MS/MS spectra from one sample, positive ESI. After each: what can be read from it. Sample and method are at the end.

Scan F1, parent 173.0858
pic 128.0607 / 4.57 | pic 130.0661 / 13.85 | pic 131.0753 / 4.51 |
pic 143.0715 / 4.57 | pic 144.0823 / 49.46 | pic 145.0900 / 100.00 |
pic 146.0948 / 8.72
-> Neutral losses: CO to 145.0900. Fragments with one fitting formula: 130.0661 C9H8N+. No formula scored well. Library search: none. Elutes at 283 s.

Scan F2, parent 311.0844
pic 92.0507 / 16.19 = C6H6N+ from *c1ccc(N)cc1 | pic 93.0548 / 1.51 | pic 108.0455 / 32.37 = C6H6NO+ |
pic 109.0478 / 1.94 | pic 110.0616 / 2.02 | pic 125.0594 / 2.69 |
pic 126.0673 / 1.46 | pic 127.0523 / 4.39 = C5H7N2O2+ | pic 141.0558 / 4.14 = C7H9O3+ |
pic 154.0629 / 11.49 = C6H8N3O2+ from *Nc1cc(OC)nc(OC)n1 | pic 155.0705 / 8.38 = C8H11O3+ | pic 156.0131 / 41.55 = C6H6NO2S+ from *S(=O)(=O)c1ccc(N)cc1 |
pic 156.0786 / 100.00 | pic 157.0152 / 2.35 | pic 157.0801 / 6.12 |
pic 158.0109 / 1.29 | pic 173.0595 / 7.96 | pic 218.0254 / 8.40 = C6H8N3O4S+ from *S(=O)(=O)Nc1cc(OC)nc(OC)n1 |
pic 230.0811 / 4.66 | pic 245.1058 / 12.63 = C12H13N4O2+ loss of H2O2S | pic 246.1069 / 1.63 |
pic 311.0844 / 21.96 = precursor
-> [M+H]+ of C12H14N4O4S, probably Sulfadimethoxine, COc1cc(NS(=O)(=O)c2ccc(N)cc2)nc(OC)n1. This scan alone may not settle the call. Confidence 0.72. Elutes at 261 s.
Ranked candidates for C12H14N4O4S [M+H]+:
Sulfadimethoxine, COc1cc(NS(=O)(=O)c2ccc(N)cc2)nc(OC)n1: 72%
Sulfadoxine, COc1ncnc(NS(=O)(=O)c2ccc(N)cc2)c1OC: 7%
sulphamoprine, COc1cc(OC)nc(NS(=O)(=O)c2ccc(N)cc2)n1: 6%
other: 15%

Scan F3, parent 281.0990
pic 61.0127 / 18.51 | pic 84.0443 / 4.15 = C4H6NO+ | pic 87.0271 / 2.28 |
pic 104.0530 / 100.00 = C4H10NS+ | pic 105.0553 / 3.20 | pic 106.0469 / 3.01 |
pic 111.0549 / 5.05 = C5H7N2O+ | pic 130.0503 / 3.99 | pic 133.0309 / 32.71 = C5H9O2S+ |
pic 134.0348 / 2.35 | pic 135.0322 / 3.99 | pic 139.0856 / 15.04 = C7H11N2O+ |
pic 142.0694 / 4.25 = C7H12NS+ | pic 150.0574 / 33.52 = C5H12NO2S+ | pic 157.0611 / 8.59 = C6H9N2O3+ |
pic 159.0591 / 15.38 = C6H11N2OS+ | pic 168.0651 / 3.68 | pic 187.0903 / 4.82 = C8H15N2OS+ loss of C2H6O2S |
pic 188.0759 / 3.51 | pic 190.0724 / 2.37 | pic 216.0658 / 2.18 |
pic 233.0953 / 12.70 = C9H17N2O3S+ loss of CH4S
-> Likely H-met-met-oh, CSCCC(N)C(=O)NC(CCSC)C(=O)O or a close isomer (C10H20N2O3S2, [M+H]+). Likely class: Carboxylic acids and derivatives. Confidence 0.77. Elutes at 153 s.
Ranked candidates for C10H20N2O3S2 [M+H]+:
H-met-met-oh, CSCCC(N)C(=O)NC(CCSC)C(=O)O: 77%
other: 23%

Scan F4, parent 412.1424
pic 61.0127 / 5.72 = C2H5S+ | pic 104.0533 / 100.00 = C4H10NS+ | pic 105.0563 / 6.52 |
pic 106.0503 / 5.58 = C3H8NO3+ | pic 132.0470 / 4.43 = C5H10NOS+ | pic 133.0324 / 5.47 = C5H9O2S+ |
pic 139.0864 / 14.93 = C7H11N2O+ | pic 142.0691 / 74.56 = C7H12NS+ | pic 143.0710 / 11.40 |
pic 150.0592 / 21.00 = C5H12NO2S+ | pic 161.0767 / 5.58 = C6H13N2OS+ | pic 170.0645 / 7.35 = C8H12NOS+ |
pic 187.0911 / 97.95 = C8H15N2OS+ | pic 188.0912 / 10.32 = C8H14NO4+ | pic 190.0732 / 31.54 = C8H16NS2+ |
pic 215.0835 / 5.55 | pic 233.0979 / 8.51 | pic 235.0942 / 49.83 = C9H19N2OS2+ |
pic 236.0966 / 5.75 | pic 237.0913 / 4.04 = C8H17N2O4S+ | pic 264.0693 / 3.91 |
pic 281.0983 / 22.91 = C10H21N2O3S2+
-> Likely Met-Met-Met, CSCCC(N)C(=O)NC(CCSC)C(=O)NC(CCSC)C(=O)O or a close isomer (C15H29N3O4S3, [M+H]+). Confidence 0.77. Elutes at 238 s.
Ranked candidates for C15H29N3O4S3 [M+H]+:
Met-Met-Met, CSCCC(N)C(=O)NC(CCSC)C(=O)NC(CCSC)C(=O)O: 77%
other: 23%

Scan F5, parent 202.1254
pic 130.0679 / 4.05 | pic 131.0755 / 4.39 | pic 133.0881 / 3.00 |
pic 144.0810 / 3.61 | pic 145.0904 / 18.53 | pic 146.0979 / 16.37 = C10H12N+ loss of C3H4O |
pic 159.0704 / 4.22 | pic 160.0793 / 3.31 | pic 161.0854 / 24.61 |
pic 173.0853 / 6.75 | pic 174.0939 / 100.00 = C11H12NO+ loss of C2H4 | pic 175.0977 / 7.66 |
pic 189.0827 / 10.43 | pic 202.1247 / 18.02 = precursor
-> Tentatively 6-ethoxy-2,4-dimethylquinoline, CCOc1ccc2nc(C)cc(C)c2c1 (C13H15NO, [M+H]+). This scan alone may not settle the call. Confidence 0.56. Elutes at 275 s.
Ranked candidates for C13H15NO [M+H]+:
6-ethoxy-2,4-dimethylquinoline, CCOc1ccc2nc(C)cc(C)c2c1: 56%
other: 44%

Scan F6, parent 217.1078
pic 83.0492 / 34.16 = C5H7O+ | pic 99.0431 / 6.21 = C5H7O2+ | pic 101.0593 / 16.74 = C5H9O2+ |
pic 111.0447 / 61.52 = C6H7O2+ | pic 112.0458 / 3.37 | pic 113.0603 / 19.26 = C6H9O2+ |
pic 114.0611 / 2.81 | pic 127.0745 / 17.00 = C7H11O2+ loss of C3H6O3 | pic 137.0601 / 5.48 = C8H9O2+ loss of C2H8O3 |
pic 148.0758 / 3.33 | pic 155.0328 / 2.81 | pic 155.0708 / 100.00 = C8H11O3+ loss of C2H6O2 |
pic 156.0739 / 8.23 | pic 160.0768 / 3.09 | pic 161.0865 / 2.64 |
pic 173.0822 / 52.39 = C8H13O4+ loss of C2H4O | pic 174.0880 / 7.46 | pic 188.1053 / 3.82 |
pic 190.1244 / 3.47 | pic 217.1106 / 4.51
-> Tentatively Lactone G (AA-DEG), O=C1CCCCC(=O)OCCOCCO1 (C10H16O5, [M+H]+). Confidence 0.60. Elutes at 209 s.
Ranked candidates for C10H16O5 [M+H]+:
Lactone G (AA-DEG), O=C1CCCCC(=O)OCCOCCO1: 60%
other: 40%

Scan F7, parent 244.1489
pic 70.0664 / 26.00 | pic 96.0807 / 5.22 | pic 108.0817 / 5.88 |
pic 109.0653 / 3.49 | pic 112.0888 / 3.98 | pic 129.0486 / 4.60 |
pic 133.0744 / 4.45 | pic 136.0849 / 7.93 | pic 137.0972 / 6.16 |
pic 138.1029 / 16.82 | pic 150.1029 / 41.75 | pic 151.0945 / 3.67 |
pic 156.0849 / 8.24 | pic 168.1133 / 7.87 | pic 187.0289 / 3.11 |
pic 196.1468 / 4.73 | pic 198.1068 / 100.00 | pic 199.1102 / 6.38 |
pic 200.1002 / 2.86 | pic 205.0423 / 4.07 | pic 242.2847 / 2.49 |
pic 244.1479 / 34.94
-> Neutral losses: C2H6O to 198.1068. Fragments with one fitting formula: 108.0817 C7H10N+, 70.0664 C4H8N+. Possible markers: 70.0664 (proline immonium). Formula candidates: C11H22N3OS+, score 0.09. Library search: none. Elutes at 218 s.

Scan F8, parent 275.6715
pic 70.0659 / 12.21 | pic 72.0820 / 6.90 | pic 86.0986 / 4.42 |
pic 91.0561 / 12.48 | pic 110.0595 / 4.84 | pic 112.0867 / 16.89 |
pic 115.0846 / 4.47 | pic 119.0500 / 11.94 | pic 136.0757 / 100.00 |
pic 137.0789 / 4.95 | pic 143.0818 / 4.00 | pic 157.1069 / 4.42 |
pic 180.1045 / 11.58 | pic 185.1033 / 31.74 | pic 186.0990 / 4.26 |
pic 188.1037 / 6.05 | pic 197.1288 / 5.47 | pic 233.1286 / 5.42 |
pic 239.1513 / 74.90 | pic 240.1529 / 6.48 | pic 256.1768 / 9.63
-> Fragments with one fitting formula: 72.0820 C4H10N+, 70.0659 C4H8N+. No formula scored well. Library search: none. Elutes at 190 s.

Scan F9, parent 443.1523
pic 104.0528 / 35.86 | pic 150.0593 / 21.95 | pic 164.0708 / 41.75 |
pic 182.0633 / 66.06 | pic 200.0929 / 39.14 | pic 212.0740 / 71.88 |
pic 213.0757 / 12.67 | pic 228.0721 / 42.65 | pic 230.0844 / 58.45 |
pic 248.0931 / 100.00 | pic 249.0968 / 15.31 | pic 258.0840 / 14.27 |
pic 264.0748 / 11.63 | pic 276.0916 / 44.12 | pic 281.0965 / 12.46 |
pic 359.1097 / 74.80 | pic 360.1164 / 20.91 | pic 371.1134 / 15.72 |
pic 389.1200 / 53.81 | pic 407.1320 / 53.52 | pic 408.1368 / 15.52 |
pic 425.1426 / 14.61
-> Neutral losses: H2O to 425.1426, 2 H2O to 407.1320, 3 H2O to 389.1200, C6H10O5 to 281.0965. No formula scored well. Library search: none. Elutes at 167 s.

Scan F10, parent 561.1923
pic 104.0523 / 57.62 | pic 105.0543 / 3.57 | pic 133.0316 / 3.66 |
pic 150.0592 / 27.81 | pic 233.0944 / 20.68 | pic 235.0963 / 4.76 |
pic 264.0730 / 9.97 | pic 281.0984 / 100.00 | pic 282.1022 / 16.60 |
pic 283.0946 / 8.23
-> Possibly a dimer of the ion at 281.0984. Formula candidates: C27H33N2O9S+, score 0.09. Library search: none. Elutes at 158 s.

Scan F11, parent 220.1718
pic 91.0555 / 3.83 | pic 106.0667 / 1.66 | pic 108.0817 / 7.33 = C7H10N+ |
pic 118.0658 / 4.82 = C8H8N+ | pic 119.0519 / 2.15 | pic 119.0755 / 3.21 |
pic 120.0817 / 2.38 | pic 122.0607 / 2.91 | pic 134.0611 / 2.76 |
pic 135.0693 / 21.02 | pic 136.0769 / 43.53 = C8H10NO+ loss of C6H12 | pic 137.0806 / 5.41 |
pic 148.0766 / 2.70 | pic 150.0934 / 2.14 | pic 164.1087 / 100.00 = C10H14NO+ loss of C4H8 |
pic 165.1125 / 9.75 | pic 174.0928 / 4.28 | pic 175.0992 / 1.67 |
pic 188.1115 / 3.50 | pic 189.1183 / 1.65 | pic 202.1267 / 1.98 |
pic 218.1591 / 2.20
-> Tentatively 6-Ethoxy-2,3,4-trimethyl-1,2,3,4-tetrahydroquinoline, CCOc1ccc2c(c1)C(C)CC(C)(C)N2 (C14H21NO, [M+H]+). Confidence 0.57. Elutes at 251 s.
Ranked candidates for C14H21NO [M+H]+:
6-Ethoxy-2,3,4-trimethyl-1,2,3,4-tetrahydroquinoline, CCOc1ccc2c(c1)C(C)CC(C)(C)N2: 57%
8-ethoxy-2,2,4-trimethyl-3,4-dihydro-1H-quinoline, CCOc1cccc2c1NC(C)(C)CC2C: 22%
7-ethoxy-2,2,4-trimethyl-3,4-dihydro-1H-quinoline, CCOc1ccc2c(c1)NC(C)(C)CC2C: 5%
7-ethoxy-1,1,3-trimethyl-2,3-dihydroinden-4-amine, CCOc1ccc(N)c2c1C(C)(C)CC2C: 4%
other: 12%

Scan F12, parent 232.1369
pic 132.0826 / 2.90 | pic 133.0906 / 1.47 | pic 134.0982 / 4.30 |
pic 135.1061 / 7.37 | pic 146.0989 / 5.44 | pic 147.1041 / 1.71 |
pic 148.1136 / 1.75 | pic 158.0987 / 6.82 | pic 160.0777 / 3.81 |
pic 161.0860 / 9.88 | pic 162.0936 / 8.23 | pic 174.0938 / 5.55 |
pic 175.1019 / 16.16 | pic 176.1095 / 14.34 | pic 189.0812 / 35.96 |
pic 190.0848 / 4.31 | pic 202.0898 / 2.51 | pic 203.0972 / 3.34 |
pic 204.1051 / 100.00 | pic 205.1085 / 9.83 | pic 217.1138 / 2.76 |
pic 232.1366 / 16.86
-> Neutral losses: C2H4 to 204.1051. Formula candidates: C11H22NO2S+, score 0.66. If right, neutral C11H21NO2S, [M+H]+. Under C11H22NO2S+: peaks explained: 204.1051 C9H18NO2S+, 176.1095 C8H18NOS+, 174.0938 C8H16NOS+, 158.0987 C8H16NS+, 146.0989 C7H16NS+, 134.0982 C9H12N+. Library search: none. Elutes at 314 s.

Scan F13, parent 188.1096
pic 130.0674 / 3.09 | pic 144.0829 / 10.75 = C10H10N+ loss of C2H4O | pic 145.0906 / 100.00 |
pic 146.0938 / 8.15 | pic 173.0861 / 15.41 | pic 174.0902 / 1.83 |
pic 188.1105 / 1.79
-> Likely formula C12H13NO ([M+H]+, ion C12H14NO+). This scan alone may not settle the call. Confidence 0.80. Elutes at 280 s.

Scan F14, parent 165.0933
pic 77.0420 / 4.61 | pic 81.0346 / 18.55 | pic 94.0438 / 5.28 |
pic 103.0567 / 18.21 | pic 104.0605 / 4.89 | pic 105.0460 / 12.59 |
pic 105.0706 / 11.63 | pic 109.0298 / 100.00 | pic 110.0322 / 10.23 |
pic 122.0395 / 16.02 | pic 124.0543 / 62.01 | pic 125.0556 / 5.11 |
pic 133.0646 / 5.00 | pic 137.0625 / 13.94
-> The ion is C10H13O2+. This scan alone may not settle the call. Much of the strong signal is not assigned to this ion. Elutes at 313 s.

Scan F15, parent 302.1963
pic 81.0683 / 6.99 | pic 84.0830 / 6.12 | pic 95.0842 / 4.90 = C7H11+ |
pic 102.0915 / 100.00 = C5H12NO+ | pic 103.0952 / 4.44 | pic 123.1167 / 49.02 = C9H15+ |
pic 128.1078 / 14.95 = C7H14NO+ | pic 302.1970 / 28.42 = precursor
-> Tentatively CC1(C)CC(OC(=O)CCC(=O)O)CC(C)(C)N1CCO (C15H27NO5, [M+H]+). Confidence 0.66. Elutes at 50 s.
Ranked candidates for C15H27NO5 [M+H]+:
CC1(C)CC(OC(=O)CCC(=O)O)CC(C)(C)N1CCO: 66%
CC1(C)CC(O)CC(C)(C)N1CCOC(=O)CCC(=O)O: 5%
CCON1C(C)(C)CC(OC(=O)CCC(=O)O)CC1(C)C: 4%
CC(O)N1C(C)(C)CC(OC(=O)CCC(=O)O)CC1(C)C: 3%
other: 22%

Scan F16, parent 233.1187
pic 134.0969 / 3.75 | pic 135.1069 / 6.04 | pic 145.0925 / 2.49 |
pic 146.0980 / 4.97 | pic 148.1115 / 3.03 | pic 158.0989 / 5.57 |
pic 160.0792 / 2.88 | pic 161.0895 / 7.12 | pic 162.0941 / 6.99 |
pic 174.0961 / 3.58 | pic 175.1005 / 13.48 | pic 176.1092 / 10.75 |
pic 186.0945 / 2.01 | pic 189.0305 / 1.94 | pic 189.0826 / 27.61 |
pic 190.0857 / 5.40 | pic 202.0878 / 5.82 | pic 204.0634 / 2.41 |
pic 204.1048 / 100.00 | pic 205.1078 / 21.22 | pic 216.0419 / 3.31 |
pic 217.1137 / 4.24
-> Tentative composition C14H17O3+. This scan alone may not settle the call. Much of the strong signal is not assigned to this ion. Elutes at 310 s.

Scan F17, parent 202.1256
pic 131.0726 / 3.70 | pic 132.0824 / 2.17 | pic 145.0905 / 15.80 |
pic 146.0986 / 7.87 = C10H12N+ loss of C3H4O | pic 158.0992 / 2.01 | pic 159.0703 / 4.68 |
pic 160.0773 / 4.97 = C10H10NO+ loss of C3H6 | pic 161.0834 / 23.61 | pic 173.0861 / 4.17 |
pic 174.0936 / 100.00 = C11H12NO+ loss of C2H4 | pic 175.0981 / 5.68 | pic 189.0808 / 7.13 |
pic 202.1264 / 21.41
-> Likely formula C13H15NO ([M+H]+, ion C13H16NO+). Confidence 0.71. Elutes at 276 s.
Ranked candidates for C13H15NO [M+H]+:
6-ethoxy-2,4-dimethylquinoline, CCOc1ccc2nc(C)cc(C)c2c1: 16%
other: 84%

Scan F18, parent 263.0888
pic 111.0556 / 39.70 = C5H7N2O+ | pic 139.0504 / 100.00 = C6H7N2O2+ | pic 139.0866 / 81.69 = C7H11N2O+ |
pic 159.0596 / 15.30 = C6H11N2OS+ | pic 167.0818 / 98.54 = C8H11N2O2+ loss of C2H8S2 | pic 168.0861 / 9.58 |
pic 187.0884 / 17.79 | pic 215.0849 / 43.21 = C9H15N2O2S+ loss of CH4S | pic 216.0910 / 5.24
-> [M+H]+ of C10H18N2O2S2; a weak lead is 3,6-bis(2-methylsulfanylethyl)piperazine-2,5-dione, CSCCC1NC(=O)C(CCSC)NC1=O or something close to it. Likely class: Carboxylic acids and derivatives. Confidence 0.64. Elutes at 183 s.
Ranked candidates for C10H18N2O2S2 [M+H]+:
3,6-bis(2-methylsulfanylethyl)piperazine-2,5-dione, CSCCC1NC(=O)C(CCSC)NC1=O: 64%
other: 36%

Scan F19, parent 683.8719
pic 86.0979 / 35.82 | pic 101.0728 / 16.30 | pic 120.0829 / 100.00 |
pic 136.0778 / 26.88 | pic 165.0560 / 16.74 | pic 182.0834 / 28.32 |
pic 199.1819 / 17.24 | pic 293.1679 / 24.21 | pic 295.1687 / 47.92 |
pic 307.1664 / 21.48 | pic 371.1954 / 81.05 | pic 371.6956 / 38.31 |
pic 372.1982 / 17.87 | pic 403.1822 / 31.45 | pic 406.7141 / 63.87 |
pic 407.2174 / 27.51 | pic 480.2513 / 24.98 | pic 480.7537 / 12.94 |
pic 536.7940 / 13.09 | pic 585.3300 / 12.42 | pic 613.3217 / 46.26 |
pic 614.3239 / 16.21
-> Fragments with one fitting formula: 101.0728 C4H9N2O+, 86.0979 C5H12N+. Possible markers: 86.0979 (leucine or isoleucine immonium). No formula scored well. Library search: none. Elutes at 287 s.

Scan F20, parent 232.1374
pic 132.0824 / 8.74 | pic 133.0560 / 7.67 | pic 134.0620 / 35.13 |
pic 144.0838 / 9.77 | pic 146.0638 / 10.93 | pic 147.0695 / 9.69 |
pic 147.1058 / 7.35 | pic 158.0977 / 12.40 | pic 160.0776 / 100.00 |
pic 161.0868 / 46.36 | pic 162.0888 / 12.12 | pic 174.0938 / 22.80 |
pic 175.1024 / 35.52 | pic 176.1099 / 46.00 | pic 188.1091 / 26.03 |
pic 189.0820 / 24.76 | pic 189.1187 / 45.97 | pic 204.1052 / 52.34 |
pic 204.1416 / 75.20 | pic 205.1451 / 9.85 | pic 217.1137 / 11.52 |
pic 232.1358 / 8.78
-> Neutral losses: CO to 204.1416, C2H4 to 204.1052. No formula scored well. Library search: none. Elutes at 295 s.

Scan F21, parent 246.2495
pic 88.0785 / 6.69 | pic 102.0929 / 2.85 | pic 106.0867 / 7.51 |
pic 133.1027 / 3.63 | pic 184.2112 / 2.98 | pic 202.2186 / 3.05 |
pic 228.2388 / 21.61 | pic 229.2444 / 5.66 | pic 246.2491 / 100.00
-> Neutral losses: H2O to 228.2388. No formula scored well. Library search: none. Elutes at 303 s.

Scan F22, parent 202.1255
pic 131.0746 / 3.08 | pic 132.0825 / 3.58 | pic 145.0905 / 16.92 |
pic 146.0989 / 10.22 | pic 159.0706 / 3.77 | pic 160.0723 / 1.81 |
pic 161.0862 / 8.18 | pic 173.0855 / 6.83 | pic 174.0940 / 100.00 = C11H12NO+ loss of C2H4 |
pic 175.0975 / 11.15 | pic 202.1250 / 19.82 = precursor
-> [M+H]+ of C13H15NO; a weak lead is 6-ethoxy-2,4-dimethylquinoline, CCOc1ccc2nc(C)cc(C)c2c1 or something close to it. Likely class: Quinolines and derivatives. Confidence 0.50. Elutes at 281 s.
Ranked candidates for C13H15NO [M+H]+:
6-ethoxy-2,4-dimethylquinoline, CCOc1ccc2nc(C)cc(C)c2c1: 39%
other: 61%

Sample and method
Source given for the study: food metagenome
MS platform: maXis
Study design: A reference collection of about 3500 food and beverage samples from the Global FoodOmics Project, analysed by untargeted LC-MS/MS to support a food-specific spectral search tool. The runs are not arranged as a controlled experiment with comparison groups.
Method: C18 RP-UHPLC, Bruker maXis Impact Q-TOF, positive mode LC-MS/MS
Extract: ethanol
Material: food and beverage
Data set: Global Foodomics dataset 3500
